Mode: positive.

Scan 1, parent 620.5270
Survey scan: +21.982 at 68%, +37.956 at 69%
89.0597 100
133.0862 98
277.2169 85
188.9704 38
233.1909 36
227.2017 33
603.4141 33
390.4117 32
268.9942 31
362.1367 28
Ion formula probably C38H70NO5+. Confidence 0.69. Elutes at 3.8 min. Energy setting: 35.

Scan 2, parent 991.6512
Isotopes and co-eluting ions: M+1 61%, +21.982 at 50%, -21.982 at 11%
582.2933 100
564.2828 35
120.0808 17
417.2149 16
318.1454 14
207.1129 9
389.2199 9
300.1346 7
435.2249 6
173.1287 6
By mass alone: 173.1287 C8H17N2O2+, 120.0808 C8H10N+. Commonly read as 120.0808 (phenylalanine immonium), though other structures fit. Elutes at 3.7 min. Energy setting: 35.

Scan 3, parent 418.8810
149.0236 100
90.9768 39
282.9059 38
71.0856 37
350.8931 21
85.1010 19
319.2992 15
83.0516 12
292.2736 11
By mass alone: 85.1010 C6H13+, 71.0856 C5H11+. The spectrum may be mixed. Elutes at 3.8 min. Energy setting: 35.

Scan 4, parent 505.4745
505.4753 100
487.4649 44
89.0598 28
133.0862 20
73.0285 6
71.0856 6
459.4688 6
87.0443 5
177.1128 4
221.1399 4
By mass alone: 89.0598 C4H9O2+, 87.0443 C4H7O2+, 73.0285 C3H5O2+, 71.0856 C5H11+. Commonly read as 89.0598 (polyethylene glycol unit), though other structures fit. The spectrum may be mixed. Elutes at 3.7 min. Energy setting: 35.

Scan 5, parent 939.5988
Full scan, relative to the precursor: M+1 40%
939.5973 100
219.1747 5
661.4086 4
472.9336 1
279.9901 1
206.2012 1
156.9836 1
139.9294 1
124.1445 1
Tentatively CC(C)(C)c1cc(CCC(=O)OCC(CO)(COC(=O)CCc2cc(C(C)(C)C)c(O)c(C(C)(C)C)c2)COC(=O)CCc2cc(C(C)(C)C)c(O)c(C(C)(C)C)c2)cc(C(C)(C)C)c1O (C56H84O10, [M+Na]+). Confidence 0.65. Elutes at 3.7 min. Energy setting: 35.
Ranked candidates for C56H84O10 [M+Na]+: CC(C)(C)c1cc(CCC(=O)OCC(CO)(COC(=O)CCc2cc(C(C)(C)C)c(O)c(C(C)(C)C)c2)COC(=O)CCc2cc(C(C)(C)C)c(O)c(C(C)(C)C)c2)cc(C(C)(C)C)c1O, p=0.65; not listed, p=0.35

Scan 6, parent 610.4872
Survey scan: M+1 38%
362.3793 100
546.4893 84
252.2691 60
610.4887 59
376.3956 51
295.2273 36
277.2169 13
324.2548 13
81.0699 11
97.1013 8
By mass alone: 97.1013 C7H13+, 81.0699 C6H9+. Elutes at 3.8 min. Energy setting: 35.

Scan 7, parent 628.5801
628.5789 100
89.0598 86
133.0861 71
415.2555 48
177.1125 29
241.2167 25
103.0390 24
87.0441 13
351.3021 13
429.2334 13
By mass alone: 103.0390 C4H7O3+, 89.0598 C4H9O2+, 87.0441 C4H7O2+. Commonly read as 89.0598 (polyethylene glycol unit), though other structures fit. The spectrum may be mixed. Elutes at 3.7 min. Energy setting: 35.

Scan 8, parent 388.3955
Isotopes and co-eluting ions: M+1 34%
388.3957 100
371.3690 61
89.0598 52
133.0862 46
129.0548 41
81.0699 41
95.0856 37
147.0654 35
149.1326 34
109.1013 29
Precursor loses NH3 to 371.3690. Ion formula probably C27H50N+. Class: Steroids and steroid derivatives. A better scan would help confirm this. Confidence 0.69. Elutes at 3.8 min. Energy setting: 35.

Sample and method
Organism: Homo sapiens
MS platform: Obitrap ID-X Tribrid
Method: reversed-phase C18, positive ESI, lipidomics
Time: 219 days post-mortem
Material: tibial bone
Decomposition stage: Skeletonised
Clinical group: deceased body donor
Dataset: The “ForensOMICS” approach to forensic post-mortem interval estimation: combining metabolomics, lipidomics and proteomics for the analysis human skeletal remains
